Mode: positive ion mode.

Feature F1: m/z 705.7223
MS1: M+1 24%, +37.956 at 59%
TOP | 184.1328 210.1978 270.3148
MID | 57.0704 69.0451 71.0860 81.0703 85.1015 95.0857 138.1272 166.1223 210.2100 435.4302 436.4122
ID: By mass alone: 166.1223 C10H16NO+, 95.0857 C7H11+, 85.1015 C6H13+, 81.0703 C6H9+, 71.0860 C5H11+, 69.0451 C3H5N2+, 57.0704 C4H9+. No formula scored well. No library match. Eluted at 17.2 min. CE 30.

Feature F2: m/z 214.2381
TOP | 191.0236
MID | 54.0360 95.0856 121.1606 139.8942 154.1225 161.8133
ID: No formula scored well. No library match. Eluted at 17.0 min. CE 30.

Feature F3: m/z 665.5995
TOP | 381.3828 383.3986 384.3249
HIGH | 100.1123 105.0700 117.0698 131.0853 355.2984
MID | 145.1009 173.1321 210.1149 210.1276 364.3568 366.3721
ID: By mass alone: 145.1009 C11H13+, 131.0853 C10H11+, 117.0698 C9H9+, 105.0700 C8H9+, 100.1123 C6H14N+. No formula scored well. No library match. The spectrum may be mixed. Eluted at 17.3 min. CE 30.

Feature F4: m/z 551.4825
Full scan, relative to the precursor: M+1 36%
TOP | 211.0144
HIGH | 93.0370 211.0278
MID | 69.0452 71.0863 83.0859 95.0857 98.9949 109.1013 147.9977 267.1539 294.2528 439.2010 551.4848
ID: By mass alone: 109.1013 C8H13+, 95.0857 C7H11+, 83.0859 C6H11+, 69.0452 C3H5N2+. No formula scored well. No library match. Eluted at 17.2 min. CE 30.

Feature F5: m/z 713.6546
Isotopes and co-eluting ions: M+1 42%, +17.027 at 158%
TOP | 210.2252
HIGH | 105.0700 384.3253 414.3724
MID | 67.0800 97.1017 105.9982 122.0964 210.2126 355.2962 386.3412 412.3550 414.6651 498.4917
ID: By mass alone: 122.0964 C8H12N+, 105.0700 C8H9+, 97.1017 C7H13+. No formula scored well. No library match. Eluted at 17.2 min. CE 30.

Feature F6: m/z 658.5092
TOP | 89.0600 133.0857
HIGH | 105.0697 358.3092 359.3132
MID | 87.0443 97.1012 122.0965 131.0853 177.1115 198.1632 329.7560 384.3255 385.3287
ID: Likely formula C33H68O11 ([M+NH4]+, ion C33H72NO11+). Estimated probability 0.74. The spectrum may be mixed. Eluted at 17.3 min. CE 30.
Annotated peaks: 87.0443 C4H7O2+; 89.0600 C4H9O2+; 97.1012 C7H13+; 105.0697 C8H9+; 131.0853 C10H11+; 133.0857 C6H13O3+; 177.1115 C8H17O4+
Possible structures for C33H68O11 [M+NH4]+ (probability): C13-Alcohol-10-ethoxylate, CCCCCCCCCCCCCOCCOCCOCCOCCOCCOCCOCCOCCOCCOCCO (0.37); other (0.63)

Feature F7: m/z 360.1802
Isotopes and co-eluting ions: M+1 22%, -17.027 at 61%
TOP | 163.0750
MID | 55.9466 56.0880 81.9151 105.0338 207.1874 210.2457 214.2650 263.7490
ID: Tentative composition C20H26NO5+. Estimated probability 0.82. Eluted at 17.2 min. CE 30.
Annotated peaks: 105.0338 C7H5O+; 163.0750 C10H11O2+ (C10H15NO3 lost)
Possible structures for C20H22O5 [M+NH4]+ (probability): Di(propylene glycol) dibenzoate, CC(COCC(C)OC(=O)c1ccccc1)OC(=O)c1ccccc1 (0.44); 2-(2-benzoyloxypropoxy)propyl benzoate, CC(COC(=O)c1ccccc1)OCC(C)OC(=O)c1ccccc1 (0.04); other (0.52)

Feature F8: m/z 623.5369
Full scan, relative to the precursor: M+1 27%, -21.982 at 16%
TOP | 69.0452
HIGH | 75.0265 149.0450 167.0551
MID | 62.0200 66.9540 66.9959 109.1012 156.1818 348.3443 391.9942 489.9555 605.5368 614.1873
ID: By mass alone: 149.0450 C5H9O5+, 109.1012 C8H13+, 69.0452 C3H5N2+. No formula scored well. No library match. Eluted at 17.2 min. CE 30.

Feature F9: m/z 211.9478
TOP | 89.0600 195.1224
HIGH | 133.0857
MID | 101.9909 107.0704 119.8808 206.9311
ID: No formula scored well. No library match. The spectrum may be mixed. Eluted at 17.1 min. CE 30.

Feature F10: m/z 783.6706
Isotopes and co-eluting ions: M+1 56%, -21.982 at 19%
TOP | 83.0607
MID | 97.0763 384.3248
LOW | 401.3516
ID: By mass alone: 97.0763 C5H9N2+, 83.0607 C4H7N2+. No formula scored well. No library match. Eluted at 17.2 min. CE 30.

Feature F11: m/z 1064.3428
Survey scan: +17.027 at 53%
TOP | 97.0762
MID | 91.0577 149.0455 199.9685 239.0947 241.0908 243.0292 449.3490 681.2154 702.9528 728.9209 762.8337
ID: By mass alone: 149.0455 C6H5N4O+, 97.0762 C5H9N2+. No formula scored well. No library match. Eluted at 17.1 min. CE 30.

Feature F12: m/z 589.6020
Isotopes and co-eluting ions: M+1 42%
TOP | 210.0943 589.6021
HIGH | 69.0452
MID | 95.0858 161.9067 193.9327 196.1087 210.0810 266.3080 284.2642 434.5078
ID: By mass alone: 95.0858 C7H11+, 69.0452 C3H5N2+. No formula scored well. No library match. Eluted at 17.1 min. CE 30.

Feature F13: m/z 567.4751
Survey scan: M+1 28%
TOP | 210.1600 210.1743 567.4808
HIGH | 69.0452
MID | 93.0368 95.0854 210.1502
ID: By mass alone: 95.0854 C7H11+, 69.0452 C3H5N2+. No formula scored well. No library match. Eluted at 17.1 min. CE 30.

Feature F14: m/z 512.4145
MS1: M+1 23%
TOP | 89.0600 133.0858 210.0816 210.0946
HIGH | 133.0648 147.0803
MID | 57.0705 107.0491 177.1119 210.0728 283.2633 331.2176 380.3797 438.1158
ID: Tentative composition C26H58NO8+. The call may need more than this one scan. Estimated probability 0.63. Eluted at 17.1 min. CE 30.
Annotated peaks: 57.0705 C4H9+; 89.0600 C4H9O2+; 107.0491 C7H7O+; 133.0648 C9H9O+; 133.0858 C6H13O3+; 147.0803 C10H11O+; 177.1119 C8H17O4+
Possible structures for C26H54O8 [M+NH4]+ (probability): Dodecylheptaglycol, CCCCCCCCCCCCOCCOCCOCCOCCOCCOCCOCCO (0.38); other (0.62)

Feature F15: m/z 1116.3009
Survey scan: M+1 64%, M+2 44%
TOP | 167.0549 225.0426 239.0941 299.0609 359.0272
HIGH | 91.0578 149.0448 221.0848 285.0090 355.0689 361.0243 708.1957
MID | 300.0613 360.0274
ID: Likely siloxane background ion. Estimated probability 0.95. Eluted at 17.2 min. CE 30.

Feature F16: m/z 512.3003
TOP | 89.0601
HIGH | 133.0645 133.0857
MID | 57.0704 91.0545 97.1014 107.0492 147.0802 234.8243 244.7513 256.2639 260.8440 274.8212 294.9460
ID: Formula candidates: C30H42NO6+, score 0.90. If C30H42NO6+: main product ions: 256.2639 C16H34NO+, 147.0802 C10H11O+, 133.0645 C9H9O+, 107.0492 C7H7O+, 97.1014 C7H13+, 91.0545 C7H7+, 57.0704 C4H9+. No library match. The spectrum may be mixed. Eluted at 17.2 min. CE 30.

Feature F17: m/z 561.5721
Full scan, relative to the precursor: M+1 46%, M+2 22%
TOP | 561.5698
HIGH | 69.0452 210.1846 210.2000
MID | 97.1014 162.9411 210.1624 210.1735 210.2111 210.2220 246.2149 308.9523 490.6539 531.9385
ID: By mass alone: 97.1014 C7H13+, 69.0452 C3H5N2+. No formula scored well. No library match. Eluted at 17.2 min. CE 30.

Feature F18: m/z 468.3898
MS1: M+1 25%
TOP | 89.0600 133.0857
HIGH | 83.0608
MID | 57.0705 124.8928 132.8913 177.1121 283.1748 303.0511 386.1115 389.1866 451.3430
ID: Likely formula C24H50O7 ([M+NH4]+, ion C24H54NO7+). Estimated probability 0.73. Eluted at 17.3 min. CE 30.
Annotated peaks: 57.0705 C4H9+; 283.1748 C12H27O7+ (C12H27N lost)
Possible structures for C24H50O7 [M+NH4]+ (probability): Hexaethylene glycol monododecyl ether, CCCCCCCCCCCCOCCOCCOCCOCCOCCOCCO (0.14); CCCCCCCCCCC(C)OCCOCCOCCOCCOCCOCCO (in silico) (0.10); CC(C)CC(C)CC(CC(C)C)OCCOCCOCCOCCOCCOCCO (0.05); other (0.71)

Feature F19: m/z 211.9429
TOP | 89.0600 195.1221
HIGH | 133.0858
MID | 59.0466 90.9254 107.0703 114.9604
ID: No formula scored well. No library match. The spectrum may be mixed. Eluted at 17.1 min. CE 30.

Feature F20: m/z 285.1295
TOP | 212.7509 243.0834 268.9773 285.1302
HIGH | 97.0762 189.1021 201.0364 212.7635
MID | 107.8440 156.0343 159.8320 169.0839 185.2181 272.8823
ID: Precursor loses C3H6 to 243.0834. No formula scored well. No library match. Eluted at 17.0 min. CE 30.

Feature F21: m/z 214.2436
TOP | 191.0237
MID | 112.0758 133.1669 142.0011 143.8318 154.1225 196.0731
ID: No formula scored well. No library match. Eluted at 17.1 min. CE 30.

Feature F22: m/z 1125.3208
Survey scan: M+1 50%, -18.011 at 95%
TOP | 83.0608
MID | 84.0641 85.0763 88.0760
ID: By mass alone: 88.0760 C4H10NO+, 85.0763 C4H9N2+, 83.0608 C4H7N2+. No formula scored well. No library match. Eluted at 17.1 min. CE 30.

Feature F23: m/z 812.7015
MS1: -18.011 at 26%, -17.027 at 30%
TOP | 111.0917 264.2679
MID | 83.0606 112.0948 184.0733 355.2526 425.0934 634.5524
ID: By mass alone: 111.0917 C6H11N2+, 83.0606 C4H7N2+. No formula scored well. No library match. Eluted at 17.2 min. CE 30.

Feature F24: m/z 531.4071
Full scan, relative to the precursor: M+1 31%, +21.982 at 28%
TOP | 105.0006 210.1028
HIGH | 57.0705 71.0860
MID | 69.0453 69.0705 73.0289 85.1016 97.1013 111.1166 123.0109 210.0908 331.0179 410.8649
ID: [M+H]+ of C30H58O5S; probably CCCCCCCCCCCCOC(=O)CCSCCC(=O)OCCCCCCC(O)CCCCC or a near isomer. Likely class: Carboxylic acids and derivatives. Estimated probability 0.81. Eluted at 17.1 min. CE 30.
Annotated peaks: 57.0705 C4H9+; 69.0705 C5H9+; 71.0860 C5H11+; 73.0289 C3H5O2+; 85.1016 C6H13+; 97.1013 C7H13+; 105.0006 C3H5O2S+; 111.1166 C8H15+; 123.0109 C3H7O3S+
Possible structures for C30H58O5S [M+H]+ (probability): Didodecyl 3,3'-sulphinylbispropionate, CCCCCCCCCCCCOC(=O)CC[S+]([O-])CCC(=O)OCCCCCCCCCCCC (0.30); CCCCCCCCCCCCOC(=O)CCSCCC(=O)OCCCCCCC(O)CCCCC (0.05); CCCCCCCCCCCCOC(=O)CCSCC(O)C(=O)OCCCCCCCCCCCC (0.04); CC(C)CCCCCCCCCOC(=O)CC[S+]([O-])CCC(=O)OCCCCCCCCCC(C)C (in silico) (0.03); CCCCCCCCCCCCOC(=O)CCSCCC(=O)OCCCCCCCCCCCCO (in silico) (0.03); other (0.55)

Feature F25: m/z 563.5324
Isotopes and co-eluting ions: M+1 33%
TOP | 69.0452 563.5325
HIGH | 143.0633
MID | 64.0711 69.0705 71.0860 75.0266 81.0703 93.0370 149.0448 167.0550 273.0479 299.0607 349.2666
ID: By mass alone: 149.0448 C5H9O5+, 81.0703 C6H9+, 71.0860 C5H11+, 69.0452 C3H5N2+. No formula scored well. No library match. Eluted at 17.0 min. CE 30.

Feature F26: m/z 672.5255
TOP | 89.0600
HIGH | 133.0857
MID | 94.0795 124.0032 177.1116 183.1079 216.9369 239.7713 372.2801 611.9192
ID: Tentatively CCCCCCCCCCCCCCOCCOCCOCCOCCOCCOCCOCCOCCOCCOCCO or a related isomer (C34H70O11, [M+NH4]+). Estimated probability 0.52. Eluted at 17.3 min. CE 30.
Annotated peaks: 89.0600 C4H9O2+; 133.0857 C6H13O3+; 177.1116 C8H17O4+
Possible structures for C34H70O11 [M+NH4]+ (probability): CCCCCCCCCCCCCCOCCOCCOCCOCCOCCOCCOCCOCCOCCOCCO (0.38); other (0.62)

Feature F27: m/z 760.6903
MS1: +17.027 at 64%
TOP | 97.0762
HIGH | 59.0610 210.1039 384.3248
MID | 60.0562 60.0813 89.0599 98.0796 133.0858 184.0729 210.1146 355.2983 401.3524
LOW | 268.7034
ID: By mass alone: 133.0858 C6H13O3+, 97.0762 C5H9N2+, 89.0599 C4H9O2+, 60.0813 C3H10N+. No formula scored well. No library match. Eluted at 17.1 min. CE 30.

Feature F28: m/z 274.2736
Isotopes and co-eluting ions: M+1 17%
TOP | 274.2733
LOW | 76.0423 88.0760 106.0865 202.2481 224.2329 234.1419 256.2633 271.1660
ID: Ion formula C16H36NO2+; adduct and structure open. Eluted at 17.2 min. CE 30.

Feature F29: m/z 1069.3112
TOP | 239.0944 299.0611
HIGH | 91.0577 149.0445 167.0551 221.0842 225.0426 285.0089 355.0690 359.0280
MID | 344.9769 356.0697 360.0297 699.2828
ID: Likely siloxane background ion. Estimated probability 0.95. Eluted at 17.0 min. CE 30.

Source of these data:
Instrument: Thermo Q Exactive HF-X Orbitrap
Preparation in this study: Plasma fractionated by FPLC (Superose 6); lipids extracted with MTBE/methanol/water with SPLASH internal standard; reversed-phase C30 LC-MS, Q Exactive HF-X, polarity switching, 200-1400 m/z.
Study design: Lipidomics of plasma lipoprotein fractions separated by size exclusion chromatography from transgenic mice carrying human PNPLA3 I148M or wild-type PNPLA3. The aim is to compare triglyceride abundance across VLDL fractions to assess VLDL secretion differences.
Run type: pooled QC
Method: reversed phase C30, polarity switching
This injection: sample source: Plasma VLDL Fraction; sec fraction: QC Pool
Title: Lipidomics characterization from plasma VLDL fractions isolated from human PNPLA3 wild type and human PNPLA3(I148M) knock in mice.
Repository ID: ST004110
